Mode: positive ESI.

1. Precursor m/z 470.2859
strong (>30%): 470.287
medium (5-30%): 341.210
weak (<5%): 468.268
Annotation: Best ion formula, uncertain: C21H45NO8P+. This ion alone may not settle the call. (p = 0.55). Retention time: 704 s.

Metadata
Source: Sorangium cellulosum
Instrument: maXis 4G
Strain: So ce38
Extract: culture extract
Medium: H medium
Method: auto-MS2
Project: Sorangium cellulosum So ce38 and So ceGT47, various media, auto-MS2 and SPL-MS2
